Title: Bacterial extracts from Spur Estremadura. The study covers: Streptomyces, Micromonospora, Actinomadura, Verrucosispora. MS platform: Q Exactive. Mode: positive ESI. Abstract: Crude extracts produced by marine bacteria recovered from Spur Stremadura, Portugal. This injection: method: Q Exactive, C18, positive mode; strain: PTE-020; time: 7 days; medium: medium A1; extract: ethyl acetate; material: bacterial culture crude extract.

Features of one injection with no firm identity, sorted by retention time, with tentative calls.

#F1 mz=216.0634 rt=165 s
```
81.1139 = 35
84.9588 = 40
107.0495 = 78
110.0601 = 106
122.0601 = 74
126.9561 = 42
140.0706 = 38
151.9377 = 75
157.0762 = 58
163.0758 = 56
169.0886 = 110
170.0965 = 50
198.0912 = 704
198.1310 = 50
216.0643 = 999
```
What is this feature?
Ion formula probably C10H11NNaO3+. Another ion of the same compound would help confirm this.

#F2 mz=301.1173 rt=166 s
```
130.0650 = 62 (C9H8N+)
144.0808 = 59 (C10H10N+)
158.0602 = 27
164.0930 = 60
165.0966 = 32
170.0597 = 33
185.0709 = 47 (C11H9N2O+)
211.0863 = 158 (C13H11N2O+ loss of C3H6O3)
213.0654 = 26
235.0865 = 27
239.0813 = 182 (C14H11N2O2+ loss of C2H6O2)
247.0865 = 59 (C16H11N2O+ loss of 3 H2O)
265.0969 = 32
283.1075 = 999 (C16H15N2O3+ loss of H2O)
284.1033 = 59
301.1189 = 153 (precursor)
```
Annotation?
Tentatively 3,4,5-trihydroxy-1-(9H-pyrido[3,4-b]indol-1-yl)pentan-1-one, O=C(CC(O)C(O)CO)c1nccc2c1[nH]c1ccccc12 (C16H16N2O4, [M+H]+). Likely class: Harmala alkaloids.
Possible structures for C16H16N2O4 [M+H]+ (probability): 3,4,5-trihydroxy-1-(9H-pyrido[3,4-b]indol-1-yl)pentan-1-one, O=C(CC(O)C(O)CO)c1nccc2c1[nH]c1ccccc12 62% | 3,4,5-trihydroxy-2-(9H-pyrido[3,4-b]indol-1-yl)pentanal, O=CC(c1nccc2c1[nH]c1ccccc12)C(O)C(O)CO 3% | none of these 35%

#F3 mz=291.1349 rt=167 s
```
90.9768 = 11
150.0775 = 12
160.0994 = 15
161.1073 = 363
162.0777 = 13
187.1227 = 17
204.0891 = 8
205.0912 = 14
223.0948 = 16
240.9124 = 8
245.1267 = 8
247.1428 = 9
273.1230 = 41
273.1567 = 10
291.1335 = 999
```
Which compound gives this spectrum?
Tentative formulas, best first: C15H19N2O4+ 0.84. If right, neutral C15H18N2O4, [M+H]+. Assuming C15H19N2O4+: fragments: 273.1230 C15H17N2O3+, 187.1227 C12H15N2+, 161.1073 C10H13N2+.

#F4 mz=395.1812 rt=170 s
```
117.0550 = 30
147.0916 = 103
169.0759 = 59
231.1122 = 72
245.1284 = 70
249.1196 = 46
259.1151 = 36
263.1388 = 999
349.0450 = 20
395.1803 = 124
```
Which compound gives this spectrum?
Neutral losses: C5H8O4 to 263.1388. Tentative formulas, best first: C19H27N2O7+ 0.56. If right, neutral C19H26N2O7, [M+H]+. Assuming C19H27N2O7+: assigned ions: 263.1388 C14H19N2O3+, 245.1284 C14H17N2O2+, 231.1122 C13H15N2O2+, 169.0759 C11H9N2+, 147.0916 C9H11N2+.

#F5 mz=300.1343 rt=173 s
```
209.1069 = 44 (C14H13N2+ loss of C2H5NO3)
237.1026 = 29
255.1126 = 999 (C15H15N2O2+ loss of CH3NO)
259.1149 = 934
283.1073 = 267 (C16H15N2O3+ loss of NH3)
300.1339 = 512 (precursor)
```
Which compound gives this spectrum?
C16H18N3O3+; most likely C16H17N3O3 as [M+H]+. No structure assigned.

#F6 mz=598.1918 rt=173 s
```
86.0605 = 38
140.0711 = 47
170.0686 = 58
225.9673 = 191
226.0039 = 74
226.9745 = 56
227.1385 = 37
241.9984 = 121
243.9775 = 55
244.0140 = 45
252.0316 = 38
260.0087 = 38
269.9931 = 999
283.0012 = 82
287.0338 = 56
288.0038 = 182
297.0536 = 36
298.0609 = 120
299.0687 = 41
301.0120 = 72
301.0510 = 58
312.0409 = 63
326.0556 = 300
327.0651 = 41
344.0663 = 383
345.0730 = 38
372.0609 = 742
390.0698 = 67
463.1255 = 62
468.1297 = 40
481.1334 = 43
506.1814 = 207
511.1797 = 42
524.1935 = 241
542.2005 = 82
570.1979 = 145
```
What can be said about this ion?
Neutral losses: CO to 570.1979, C2H2O3 to 524.1935.

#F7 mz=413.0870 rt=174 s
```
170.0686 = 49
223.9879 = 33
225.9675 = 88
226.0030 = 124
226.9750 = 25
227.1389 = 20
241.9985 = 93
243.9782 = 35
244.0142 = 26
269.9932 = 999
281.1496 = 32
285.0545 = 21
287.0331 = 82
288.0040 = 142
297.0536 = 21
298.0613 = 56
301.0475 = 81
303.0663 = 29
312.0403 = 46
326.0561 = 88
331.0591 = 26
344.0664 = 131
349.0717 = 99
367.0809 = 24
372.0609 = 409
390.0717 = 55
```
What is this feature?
Reads as iron adduct ion (FeC17H25O8+).

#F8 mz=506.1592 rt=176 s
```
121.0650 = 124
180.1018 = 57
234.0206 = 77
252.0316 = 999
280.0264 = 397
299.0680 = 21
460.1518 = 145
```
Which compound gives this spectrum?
Fragments with one fitting formula: 121.0650 C8H9O+. Tentative formulas, best first: C23H28N3O8S+ 0.39; C17H29N3NaO13+ 0.09.

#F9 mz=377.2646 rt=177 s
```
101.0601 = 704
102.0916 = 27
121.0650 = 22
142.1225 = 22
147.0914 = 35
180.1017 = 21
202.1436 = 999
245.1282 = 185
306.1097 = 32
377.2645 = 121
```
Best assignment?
Fragments with one fitting formula: 101.0601 C5H9O2+. Tentative formulas, best first: C18H37N2O6+ 0.37.

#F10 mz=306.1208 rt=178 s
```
105.0696 = 7
164.0930 = 8
200.1069 = 9 (C13H14NO+)
226.8933 = 7
227.9610 = 8
236.0597 = 15
237.0628 = 59 (C12H10N2NaO2+ loss of C4H7N)
254.0708 = 9
255.0728 = 32
264.0542 = 12
265.0571 = 48
265.1160 = 15
269.9692 = 8
276.1105 = 174 (C15H15N3NaO+ loss of CH2O)
283.0681 = 11
287.9806 = 7
288.1105 = 229 (C16H15N3NaO+ loss of H2O)
306.1212 = 999 (precursor)
```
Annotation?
C16H17N3NaO2+; most likely C16H17N3O2 as [M+Na]+. No structure assigned. Another ion of the same compound would help confirm this.

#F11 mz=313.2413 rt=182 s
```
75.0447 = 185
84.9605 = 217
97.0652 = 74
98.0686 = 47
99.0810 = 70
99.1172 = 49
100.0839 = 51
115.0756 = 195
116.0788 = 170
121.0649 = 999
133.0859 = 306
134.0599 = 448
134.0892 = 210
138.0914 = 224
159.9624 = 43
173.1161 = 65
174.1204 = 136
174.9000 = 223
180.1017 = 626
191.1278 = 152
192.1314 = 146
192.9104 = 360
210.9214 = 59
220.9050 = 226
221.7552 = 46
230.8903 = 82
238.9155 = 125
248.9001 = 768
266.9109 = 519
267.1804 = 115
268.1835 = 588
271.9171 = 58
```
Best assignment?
Ion formula probably C14H34NO6+. What was isolated is the M+1 isotope of that ion.

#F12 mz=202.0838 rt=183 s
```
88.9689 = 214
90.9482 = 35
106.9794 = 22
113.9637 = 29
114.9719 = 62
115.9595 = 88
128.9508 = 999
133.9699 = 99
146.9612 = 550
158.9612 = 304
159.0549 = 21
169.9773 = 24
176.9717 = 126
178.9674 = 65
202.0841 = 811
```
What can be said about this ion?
Likely inorganic or metal-containing ion.

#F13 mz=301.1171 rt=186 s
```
185.0709 = 37
211.0865 = 127 (C13H11N2O+ loss of C3H6O3)
235.0868 = 30
239.0812 = 136 (C14H11N2O2+ loss of C2H6O2)
247.0863 = 54 (C16H11N2O+ loss of 3 H2O)
265.0974 = 45 (C16H13N2O2+ loss of 2 H2O)
283.1074 = 999 (C16H15N2O3+ loss of H2O)
301.1189 = 150 (precursor)
```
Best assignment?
Tentatively 3,4,5-trihydroxy-1-(9H-pyrido[3,4-b]indol-1-yl)pentan-1-one, O=C(CC(O)C(O)CO)c1nccc2c1[nH]c1ccccc12 (C16H16N2O4, [M+H]+). Likely class: Harmala alkaloids.
Possible structures for C16H16N2O4 [M+H]+ (probability): 3,4,5-trihydroxy-1-(9H-pyrido[3,4-b]indol-1-yl)pentan-1-one, O=C(CC(O)C(O)CO)c1nccc2c1[nH]c1ccccc12 64% | 3,4,5-trihydroxy-2-(9H-pyrido[3,4-b]indol-1-yl)pentanal, O=CC(c1nccc2c1[nH]c1ccccc12)C(O)C(O)CO 3% | none of these 33%

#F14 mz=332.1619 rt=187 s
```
84.0811 = 69 (C5H10N+)
87.0445 = 326 (C4H7O2+)
88.0762 = 38
98.9845 = 194
126.0915 = 54 (C7H12NO+)
130.0652 = 521 (C9H8N+)
149.0593 = 29
156.0448 = 31
158.0600 = 999 (C10H8NO+)
159.0680 = 142 (C10H9NO+•)
163.0749 = 159 (C10H11O2+)
164.0928 = 46
168.0654 = 61 (C8H10NO3+)
168.0794 = 25
172.0758 = 100 (C11H10NO+)
174.1123 = 680 (C8H16NO3+)
176.9879 = 29
195.0762 = 71 (C9H11N2O3+)
208.1122 = 140 (C15H14N+)
222.9008 = 71
225.1382 = 27
240.9122 = 68
243.1496 = 114 (C15H19N2O+ loss of C2H3NO3)
250.1438 = 114 (C14H20NO3+ loss of C3H2N2O)
267.1482 = 62
267.8977 = 58
269.1642 = 45
285.1594 = 802
285.9091 = 35
286.0368 = 37
298.9159 = 24
303.8899 = 31
305.2444 = 47
305.2724 = 50
308.8995 = 74
332.1608 = 584 (precursor)
```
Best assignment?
Ion formula probably C17H22N3O4+.

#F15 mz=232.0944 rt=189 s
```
86.0606 = 43 (C4H8NO+)
87.0446 = 999 (C4H7O2+)
130.0862 = 39
145.0465 = 27
168.0493 = 74
172.0967 = 539 (C8H14NO3+ loss of C3HNa)
177.0546 = 29
232.0942 = 112 (precursor)
```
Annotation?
Ion formula probably C11H15NNaO3+. Another ion of the same compound would help confirm this.

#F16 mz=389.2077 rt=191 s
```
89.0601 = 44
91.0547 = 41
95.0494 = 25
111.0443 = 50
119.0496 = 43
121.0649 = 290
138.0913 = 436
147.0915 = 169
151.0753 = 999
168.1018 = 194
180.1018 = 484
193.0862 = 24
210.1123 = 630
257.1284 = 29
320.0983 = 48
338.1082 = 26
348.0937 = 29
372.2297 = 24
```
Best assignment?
Fragments with one fitting formula: 147.0915 C9H11N2+, 121.0649 C8H9O+, 111.0443 C6H7O2+. Tentative formulas, best first: C21H29N2O5+ 0.20.
